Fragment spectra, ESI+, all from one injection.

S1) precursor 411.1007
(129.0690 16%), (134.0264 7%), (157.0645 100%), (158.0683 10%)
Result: Tentative formulas, best first: C18H23N2O5S2+ 0.08. tR 6.0 min.

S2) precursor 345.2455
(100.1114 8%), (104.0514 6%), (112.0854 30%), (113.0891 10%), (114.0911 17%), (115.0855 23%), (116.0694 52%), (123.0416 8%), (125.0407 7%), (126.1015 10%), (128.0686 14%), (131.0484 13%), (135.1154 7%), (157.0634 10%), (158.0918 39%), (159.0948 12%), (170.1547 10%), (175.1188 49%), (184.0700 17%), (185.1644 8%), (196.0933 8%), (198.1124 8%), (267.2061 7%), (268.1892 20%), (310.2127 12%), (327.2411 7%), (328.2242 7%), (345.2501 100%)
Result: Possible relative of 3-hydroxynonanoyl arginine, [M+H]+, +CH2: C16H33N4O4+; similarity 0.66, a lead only. Small ions: 170.1547 C10H20NO+, 116.0694 C5H10NO2+, 115.0855 C5H11N2O+, 100.1114 C6H14N+. tR 6.0 min.

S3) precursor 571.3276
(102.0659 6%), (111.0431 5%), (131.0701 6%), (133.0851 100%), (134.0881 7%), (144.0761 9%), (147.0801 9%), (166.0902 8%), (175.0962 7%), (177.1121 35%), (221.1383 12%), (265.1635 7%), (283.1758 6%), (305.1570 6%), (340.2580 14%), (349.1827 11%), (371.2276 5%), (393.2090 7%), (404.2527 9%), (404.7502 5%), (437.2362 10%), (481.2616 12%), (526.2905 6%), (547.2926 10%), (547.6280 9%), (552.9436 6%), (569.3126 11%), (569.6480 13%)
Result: Tentative formulas, best first: C26H51O13+ 0.23. tR 6.2 min.

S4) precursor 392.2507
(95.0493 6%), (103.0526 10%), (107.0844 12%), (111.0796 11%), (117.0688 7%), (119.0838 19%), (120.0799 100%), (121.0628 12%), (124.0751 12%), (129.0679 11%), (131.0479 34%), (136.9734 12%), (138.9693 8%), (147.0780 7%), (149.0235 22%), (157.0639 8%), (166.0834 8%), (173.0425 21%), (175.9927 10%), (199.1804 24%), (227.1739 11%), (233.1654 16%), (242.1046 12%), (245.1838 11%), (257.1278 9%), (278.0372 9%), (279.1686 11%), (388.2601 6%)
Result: C21H34N3O4+; most likely C21H33N3O4 as [M+H]+. No structure assigned. tR 6.2 min.
Fragment ions: m/z 95.0493 C6H7O+; m/z 103.0526 C8H7+; m/z 107.0844 C8H11+; m/z 111.0796 C7H11O+; m/z 117.0688 C9H9+; m/z 119.0838 C9H11+; m/z 120.0799 C8H10N+; m/z 124.0751 C7H10NO+; m/z 129.0679 C10H9+; m/z 131.0479 C9H7O+; m/z 149.0235 C8H5O3+; m/z 157.0639 C11H9O+; m/z 166.0834 C9H12NO2+; m/z 199.1804 C11H23N2O+ loss of C10H11NO3; m/z 227.1739 C12H23N2O2+ loss of C9H11NO2; m/z 233.1654 C14H21N2O+ loss of C7H13NO3; m/z 245.1838 C12H25N2O3+ loss of C9H9NO; m/z 279.1686 C15H23N2O3+ loss of C6H11NO
Chance of each structure for C21H33N3O4 [M+H]+: 19% Phe-Leu-Leu, CC(C)CC(NC(=O)C(CC(C)C)NC(=O)C(N)Cc1ccccc1)C(=O)O; 12% Leu-Leu-Phe, CC(C)CC(N)C(=O)NC(CC(C)C)C(=O)NC(Cc1ccccc1)C(=O)O; 8% Leu-Phe-Leu, CC(C)CC(N)C(=O)NC(Cc1ccccc1)C(=O)NC(CC(C)C)C(=O)O; 5% Phe-Leu-Ile, CCC(C)C(NC(=O)C(CC(C)C)NC(=O)C(N)Cc1ccccc1)C(=O)O; 4% Phe-Ile-Ile, CCC(C)C(NC(=O)C(NC(=O)C(N)Cc1ccccc1)C(C)CC)C(=O)O; 52% other

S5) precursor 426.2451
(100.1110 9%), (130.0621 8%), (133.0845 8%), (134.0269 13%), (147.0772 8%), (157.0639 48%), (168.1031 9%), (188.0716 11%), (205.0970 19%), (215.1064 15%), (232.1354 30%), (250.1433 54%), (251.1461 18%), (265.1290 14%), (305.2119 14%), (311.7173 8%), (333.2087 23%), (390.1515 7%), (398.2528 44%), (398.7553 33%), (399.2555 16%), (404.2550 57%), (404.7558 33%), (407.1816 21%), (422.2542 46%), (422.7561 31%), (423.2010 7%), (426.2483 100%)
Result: Mass differences fit CO to 398.2528. Small ions: 100.1110 C6H14N+. tR 6.3 min.

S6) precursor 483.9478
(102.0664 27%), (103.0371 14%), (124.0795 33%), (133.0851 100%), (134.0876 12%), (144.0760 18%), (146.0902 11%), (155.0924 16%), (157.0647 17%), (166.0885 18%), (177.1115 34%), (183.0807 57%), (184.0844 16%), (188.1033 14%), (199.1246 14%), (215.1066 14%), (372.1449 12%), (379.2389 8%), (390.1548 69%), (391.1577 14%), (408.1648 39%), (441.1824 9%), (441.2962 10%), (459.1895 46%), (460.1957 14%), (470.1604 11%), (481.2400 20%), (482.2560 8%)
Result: Small ions: 103.0371 C4H7O3+. tR 6.5 min.

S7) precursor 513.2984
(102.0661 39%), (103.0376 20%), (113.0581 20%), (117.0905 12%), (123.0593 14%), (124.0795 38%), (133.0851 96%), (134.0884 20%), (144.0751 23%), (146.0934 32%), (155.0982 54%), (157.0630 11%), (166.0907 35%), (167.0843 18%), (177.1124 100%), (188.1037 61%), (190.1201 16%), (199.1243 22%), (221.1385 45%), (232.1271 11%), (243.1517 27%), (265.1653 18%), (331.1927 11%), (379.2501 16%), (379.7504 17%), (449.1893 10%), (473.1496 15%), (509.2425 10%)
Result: Ion formula probably C26H42N4NaO5+. Another ion of the same compound would help confirm this. tR 6.6 min.
Fragment ions: m/z 102.0661 C3H8N3O+; m/z 103.0376 C4H7O3+; m/z 117.0905 C6H13O2+; m/z 167.0843 C13H11+

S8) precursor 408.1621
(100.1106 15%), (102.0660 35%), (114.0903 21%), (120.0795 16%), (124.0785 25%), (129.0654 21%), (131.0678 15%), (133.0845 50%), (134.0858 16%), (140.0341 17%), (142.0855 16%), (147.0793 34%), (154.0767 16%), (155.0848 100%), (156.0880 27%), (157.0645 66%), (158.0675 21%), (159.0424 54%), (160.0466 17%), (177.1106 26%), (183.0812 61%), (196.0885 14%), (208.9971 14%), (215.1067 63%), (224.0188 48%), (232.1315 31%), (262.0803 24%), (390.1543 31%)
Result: Ion formula probably C20H26NO8+. tR 6.6 min.
Fragment ions: m/z 100.1106 C6H14N+; m/z 114.0903 C6H12NO+; m/z 120.0795 C8H10N+; m/z 140.0341 C6H6NO3+; m/z 142.0855 C7H12NO2+; m/z 147.0793 C10H11O+; m/z 155.0848 C12H11+; m/z 157.0645 C11H9O+; m/z 159.0424 C10H7O2+; m/z 183.0812 C13H11O+; m/z 215.1067 C14H15O2+ loss of C6H11NO6; m/z 224.0188 C9H6NO6+ loss of C11H20O2; m/z 232.1315 C14H18NO2+ loss of C6H8O6; m/z 390.1543 C20H24NO7+ loss of H2O

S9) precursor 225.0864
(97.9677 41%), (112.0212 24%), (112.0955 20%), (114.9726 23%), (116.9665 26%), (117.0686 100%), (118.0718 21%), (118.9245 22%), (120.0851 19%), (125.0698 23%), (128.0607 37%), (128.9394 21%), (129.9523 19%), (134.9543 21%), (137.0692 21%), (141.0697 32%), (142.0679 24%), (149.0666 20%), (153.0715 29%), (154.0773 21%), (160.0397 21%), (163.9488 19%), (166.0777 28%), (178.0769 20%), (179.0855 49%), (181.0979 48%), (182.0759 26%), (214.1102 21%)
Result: Mass differences fit CO2 to 181.0979. tR 7.0 min.

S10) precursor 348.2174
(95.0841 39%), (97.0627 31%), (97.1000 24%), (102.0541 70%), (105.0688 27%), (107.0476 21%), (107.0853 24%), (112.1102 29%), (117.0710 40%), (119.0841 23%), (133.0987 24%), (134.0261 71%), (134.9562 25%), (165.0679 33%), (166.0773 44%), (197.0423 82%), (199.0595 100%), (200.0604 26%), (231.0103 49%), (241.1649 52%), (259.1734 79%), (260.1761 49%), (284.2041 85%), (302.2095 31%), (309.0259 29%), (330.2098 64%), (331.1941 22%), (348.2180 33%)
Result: C17H34NO4S+; most likely C17H33NO4S as [M+H]+. No structure assigned. A better scan would help confirm this. tR 7.3 min.
Fragment ions: m/z 95.0841 C7H11+; m/z 97.0627 C6H9O+; m/z 97.1000 C7H13+; m/z 102.0541 C4H8NO2+; m/z 105.0688 C8H9+; m/z 107.0476 C7H7O+; m/z 107.0853 C8H11+; m/z 112.1102 C7H14N+; m/z 119.0841 C9H11+; m/z 134.0261 C4H8NO2S+; m/z 259.1734 C14H27O2S+ loss of C3H7NO2; m/z 284.2041 C16H30NOS+ loss of CH2O2 + H2O; m/z 302.2095 C16H32NO2S+ loss of CH2O2; m/z 330.2098 C17H32NO3S+ loss of H2O; m/z 331.1941 C17H31O4S+ loss of NH3; m/z 348.2180 C17H34NO4S+ precursor
Chance of each structure for C17H33NO4S [M+H]+: 16% NC(CCSCCCCCCCCCCCCC(=O)O)C(=O)O (in silico); 84% other

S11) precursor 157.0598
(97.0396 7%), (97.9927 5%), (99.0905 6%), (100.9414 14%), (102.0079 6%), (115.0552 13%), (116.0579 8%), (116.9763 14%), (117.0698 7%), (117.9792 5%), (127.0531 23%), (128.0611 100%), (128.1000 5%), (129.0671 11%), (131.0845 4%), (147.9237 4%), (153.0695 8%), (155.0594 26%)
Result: Small ions: 97.0396 C4H5N2O+. tR 7.5 min.

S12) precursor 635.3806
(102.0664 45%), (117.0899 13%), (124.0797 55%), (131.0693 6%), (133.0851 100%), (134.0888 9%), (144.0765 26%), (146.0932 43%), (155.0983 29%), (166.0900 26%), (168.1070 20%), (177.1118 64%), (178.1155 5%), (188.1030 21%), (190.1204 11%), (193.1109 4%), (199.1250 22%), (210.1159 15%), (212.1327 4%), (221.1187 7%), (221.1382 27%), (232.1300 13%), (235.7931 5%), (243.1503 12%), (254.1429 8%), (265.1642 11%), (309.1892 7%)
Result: [M+H]+ of C28H58O15; probably HO-PEG14-OH, OCCOCCOCCOCCOCCOCCOCCOCCOCCOCCOCCOCCOCCOCCO or a near isomer. tR 7.7 min.
Fragment ions: m/z 117.0899 C6H13O2+; m/z 265.1642 C12H25O6+; m/z 309.1892 C14H29O7+
Chance of each structure for C28H58O15 [M+H]+: 48% HO-PEG14-OH, OCCOCCOCCOCCOCCOCCOCCOCCOCCOCCOCCOCCOCCOCCO; 52% other

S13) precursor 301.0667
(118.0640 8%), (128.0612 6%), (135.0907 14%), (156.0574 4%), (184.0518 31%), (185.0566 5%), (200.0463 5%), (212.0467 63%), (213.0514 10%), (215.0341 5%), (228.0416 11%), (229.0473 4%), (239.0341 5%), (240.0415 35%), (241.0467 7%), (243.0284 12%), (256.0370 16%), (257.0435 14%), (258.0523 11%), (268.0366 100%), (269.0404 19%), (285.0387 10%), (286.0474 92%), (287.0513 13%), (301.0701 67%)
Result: Tentative formulas, best first: C16H13O6+ 0.44. tR 7.9 min.

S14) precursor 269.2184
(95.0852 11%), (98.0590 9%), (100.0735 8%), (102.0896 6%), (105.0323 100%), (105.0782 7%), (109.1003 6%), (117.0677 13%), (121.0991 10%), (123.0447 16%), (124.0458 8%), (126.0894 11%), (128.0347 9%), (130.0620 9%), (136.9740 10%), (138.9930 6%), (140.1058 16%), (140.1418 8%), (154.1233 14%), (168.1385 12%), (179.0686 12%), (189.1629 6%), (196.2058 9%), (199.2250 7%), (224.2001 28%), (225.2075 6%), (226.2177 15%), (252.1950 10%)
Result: Tentative formulas, best first: C15H29N2O2+ 0.79. Under C15H29N2O2+: fragment formulas: 252.1950 C15H26NO2+, 226.2177 C14H28NO+, 224.2001 C14H26NO+, 196.2058 C13H26N+, 189.1629 C14H21+, 168.1385 C10H18NO+, 154.1233 C9H16NO+, 140.1418 C9H18N+, 140.1058 C8H14NO+, 126.0894 C7H12NO+, 123.0447 C7H7O2+, 121.0991 C9H13+, 117.0677 C9H9+, 109.1003 C8H13+, 105.0323 C7H5O+, 102.0896 C5H12NO+, 100.0735 C5H10NO+, 98.0590 C5H8NO+, 95.0852 C7H11+. tR 8.0 min.

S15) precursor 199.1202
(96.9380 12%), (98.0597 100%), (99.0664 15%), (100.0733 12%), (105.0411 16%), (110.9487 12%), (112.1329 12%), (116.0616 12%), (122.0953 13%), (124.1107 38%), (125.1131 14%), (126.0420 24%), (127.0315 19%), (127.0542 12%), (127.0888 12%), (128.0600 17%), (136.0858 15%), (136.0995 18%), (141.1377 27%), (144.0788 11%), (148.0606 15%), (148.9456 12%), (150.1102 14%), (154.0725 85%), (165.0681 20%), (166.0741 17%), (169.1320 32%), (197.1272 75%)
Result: Unknown. tR 9.5 min.

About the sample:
Organism: Photorhabdus or Xenorhabdus
Acquired on: impact
Preparation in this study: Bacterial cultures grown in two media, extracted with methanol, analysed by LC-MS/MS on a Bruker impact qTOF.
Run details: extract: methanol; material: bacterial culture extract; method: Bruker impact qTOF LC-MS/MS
Project: PhotoXeno Thai screen
Accession: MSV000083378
